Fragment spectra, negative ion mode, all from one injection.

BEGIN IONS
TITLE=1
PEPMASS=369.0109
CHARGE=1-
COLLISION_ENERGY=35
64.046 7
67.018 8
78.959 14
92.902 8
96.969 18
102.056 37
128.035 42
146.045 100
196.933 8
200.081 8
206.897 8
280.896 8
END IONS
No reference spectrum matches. No formula scored well. Eluted at 6.2 min.

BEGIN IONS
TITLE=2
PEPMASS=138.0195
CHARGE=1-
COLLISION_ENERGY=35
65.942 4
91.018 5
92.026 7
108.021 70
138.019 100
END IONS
Ion C6H4NO3-, likely [M-H]- of C6H5NO3; structure open. Eluted at 6.2 min.

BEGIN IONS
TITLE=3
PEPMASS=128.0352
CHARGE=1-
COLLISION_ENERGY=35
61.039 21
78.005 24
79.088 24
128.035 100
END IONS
Composition C5H6NO3-; not identified further. Another ion of the same compound would help confirm this. Eluted at 6.2 min.

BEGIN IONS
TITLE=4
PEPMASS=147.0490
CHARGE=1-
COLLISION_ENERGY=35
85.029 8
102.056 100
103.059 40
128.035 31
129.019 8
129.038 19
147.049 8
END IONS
Ion C5H8NO4-, likely [M-H]- of C5H9NO4; structure open. What was isolated is the M+1 isotope of that ion. Eluted at 6.2 min.

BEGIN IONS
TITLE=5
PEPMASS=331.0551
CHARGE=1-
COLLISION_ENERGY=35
77.052 10
78.959 21 O3P-
96.959 27
96.969 13 H2O4P-
102.056 43 C4H8NO2-
113.036 9
128.035 54 C5H6NO3-
146.045 100 C5H8NO4-
261.892 10
305.751 10
END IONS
Best ion formula, uncertain: C8H16N2O10P-. Another ion of the same compound would help confirm this. Eluted at 6.2 min.

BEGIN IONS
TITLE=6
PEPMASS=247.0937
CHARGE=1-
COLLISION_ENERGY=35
61.988 17
64.903 15
76.010 20
78.959 78
96.969 24
102.055 50 C4H8NO2-
118.050 69 C4H8NO3-
128.035 100 C5H6NO3-
130.882 18
131.104 16
131.153 16
141.066 16 C6H9N2O2-
146.045 26 C5H8NO4-
174.173 18
175.076 20
176.084 25
197.865 17
203.103 20 C8H15N2O4- loss of CO2
235.737 16
END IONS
Composition C9H15N2O6-; not identified further. Class: Carboxylic acids and derivatives. A better scan would help confirm this. Eluted at 6.2 min.

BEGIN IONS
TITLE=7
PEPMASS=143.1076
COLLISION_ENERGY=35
59.014 100 C2H3O2- loss of C6H12
143.107 25 precursor
END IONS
Ion C8H15O2-, likely [M-H]- of C8H16O2; structure open. Eluted at 6.2 min.
Structure candidates for C8H16O2 [M-H]-, most likely first: Hexyl acetate, CCCCCCOC(C)=O, p=25%; something else, p=75%

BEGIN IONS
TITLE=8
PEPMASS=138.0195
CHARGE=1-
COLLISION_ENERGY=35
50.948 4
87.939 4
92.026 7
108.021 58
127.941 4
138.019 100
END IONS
Ion C6H4NO3-, likely [M-H]- of C6H5NO3; structure open. Eluted at 6.2 min.

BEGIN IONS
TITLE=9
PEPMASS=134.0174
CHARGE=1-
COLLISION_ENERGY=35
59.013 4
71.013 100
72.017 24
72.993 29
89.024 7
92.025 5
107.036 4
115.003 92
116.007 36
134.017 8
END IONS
Likely Malic acid, O=C(O)CC(O)C(=O)O (C4H6O5, [M-H]-). What was isolated is the M+1 isotope of that ion. Eluted at 6.3 min.

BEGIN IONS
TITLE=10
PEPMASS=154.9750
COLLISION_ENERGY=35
59.014 100 C2H3O2- loss of HO4P
78.959 60 O3P- loss of C2H4O3
96.969 11 H2O4P- loss of C2H2O2
END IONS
Tentatively 2-Phosphoglycolic Acid, O=C(O)COP(=O)(O)O (C2H5O6P, [M-H]-). Eluted at 6.3 min.
Structure candidates for C2H5O6P [M-H]-, most likely first: 2-Phosphoglycolic Acid, O=C(O)COP(=O)(O)O, p=70%; something else, p=30%

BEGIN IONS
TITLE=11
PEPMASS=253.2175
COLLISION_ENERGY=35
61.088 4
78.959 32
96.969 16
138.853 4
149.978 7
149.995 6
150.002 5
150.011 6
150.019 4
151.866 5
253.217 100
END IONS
Best ion formula, uncertain: C16H29O2-. Eluted at 6.3 min.

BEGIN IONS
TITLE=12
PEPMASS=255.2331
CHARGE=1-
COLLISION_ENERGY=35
59.014 39 C2H3O2-
78.959 9
100.122 2
138.980 3
171.184 2
203.898 2
204.976 2
255.233 100 precursor
END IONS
Best ion formula, uncertain: C16H31O2-. Eluted at 6.3 min.

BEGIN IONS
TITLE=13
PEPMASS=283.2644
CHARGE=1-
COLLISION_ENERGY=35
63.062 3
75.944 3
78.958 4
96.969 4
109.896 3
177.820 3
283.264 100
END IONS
Best ion formula, uncertain: C18H35O2-. Eluted at 6.3 min.

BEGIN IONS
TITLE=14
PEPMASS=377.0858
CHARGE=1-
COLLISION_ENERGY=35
59.013 57 C2H3O2-
69.027 53
78.958 60 O3P-
81.002 58
96.969 100 H2O4P-
101.024 59 C4H5O3-
106.063 53
112.152 54
146.968 53
293.864 54
352.072 57
END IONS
Best ion formula, uncertain: C11H22O12P-. Eluted at 6.3 min.
Structure candidates for C11H23O12P [M-H]-, most likely first: alpha-Rhap-(1->4)-ribitol-5-phosphate, CC1OC(OC(COP(=O)(O)O)C(O)C(O)CO)C(O)C(O)C1O, p=16%; CC(O)(COP(=O)(O)O)C(CO)OC1(CO)OC(CO)C(O)C1O (in silico), p=3%; something else, p=81%

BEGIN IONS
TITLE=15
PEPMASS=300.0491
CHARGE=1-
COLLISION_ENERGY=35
78.959 100 O3P-
96.969 23 H2O4P-
300.049 12 precursor
END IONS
Tentatively N-Acetyl-D-Glucosamine 6-Phosphate, CC(=O)NC1C(O)OC(COP(=O)(O)O)C(O)C1O (C8H16NO9P, [M-H]-). Class: Organooxygen compounds. Eluted at 6.3 min.
Structure candidates for C8H16NO9P [M-H]-, most likely first: N-Acetyl-D-Glucosamine 6-Phosphate, CC(=O)NC1C(O)OC(COP(=O)(O)O)C(O)C1O, p=61%; CC(=O)NC(C=O)C(O)C(O)C(O)COP(=O)(O)O, p=7%; something else, p=32%

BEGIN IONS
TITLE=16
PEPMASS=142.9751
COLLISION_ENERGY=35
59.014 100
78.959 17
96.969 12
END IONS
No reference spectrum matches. No formula scored well. The spectrum may be mixed. Eluted at 6.3 min.

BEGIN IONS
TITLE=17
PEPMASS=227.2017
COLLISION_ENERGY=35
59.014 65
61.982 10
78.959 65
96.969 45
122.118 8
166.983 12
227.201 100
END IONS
Ion C14H27O2-, likely [M-H]- of C14H28O2; structure open. Eluted at 6.3 min.

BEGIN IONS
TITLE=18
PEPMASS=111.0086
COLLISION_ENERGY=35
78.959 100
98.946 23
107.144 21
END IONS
Composition C5H3O3-; not identified further. A better scan would help confirm this. Much of the strong signal is not assigned to this ion. Eluted at 6.3 min.

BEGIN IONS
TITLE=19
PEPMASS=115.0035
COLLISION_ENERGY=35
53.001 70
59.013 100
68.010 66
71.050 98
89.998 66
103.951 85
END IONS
Best ion formula, uncertain: C4H3O4-. Possibly formed in the source. Much of the strong signal is not assigned to this ion. Eluted at 6.3 min.

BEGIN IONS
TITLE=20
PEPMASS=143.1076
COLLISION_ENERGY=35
59.014 100 C2H3O2- loss of C6H12
78.959 24
96.969 10
143.107 32 precursor
END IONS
Ion C8H15O2-, likely [M-H]- of C8H16O2; structure open. A better scan would help confirm this. Eluted at 6.3 min.
Structure candidates for C8H16O2 [M-H]-, most likely first: Hexyl acetate, CCCCCCOC(C)=O, p=22%; something else, p=78%

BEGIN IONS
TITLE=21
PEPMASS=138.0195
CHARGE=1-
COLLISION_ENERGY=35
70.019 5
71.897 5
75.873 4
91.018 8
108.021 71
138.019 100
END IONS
Ion C6H4NO3-, likely [M-H]- of C6H5NO3; structure open. Eluted at 6.3 min.

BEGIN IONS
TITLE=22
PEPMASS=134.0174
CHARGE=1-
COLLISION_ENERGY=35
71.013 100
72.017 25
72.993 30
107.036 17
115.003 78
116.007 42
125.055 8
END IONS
Likely Malic acid, O=C(O)CC(O)C(=O)O (C4H6O5, [M-H]-). What was isolated is the M+1 isotope of that ion. Eluted at 6.3 min.

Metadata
Species: Vibrio cholerae
Mass spectrometer: Thermo Fusion Orbitrap
Study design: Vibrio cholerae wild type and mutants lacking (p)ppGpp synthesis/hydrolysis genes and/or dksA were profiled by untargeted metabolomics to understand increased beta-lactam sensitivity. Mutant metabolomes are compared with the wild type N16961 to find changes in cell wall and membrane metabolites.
Strain: N16961 background
Method: hilic neg
Material: bacterial cells
Data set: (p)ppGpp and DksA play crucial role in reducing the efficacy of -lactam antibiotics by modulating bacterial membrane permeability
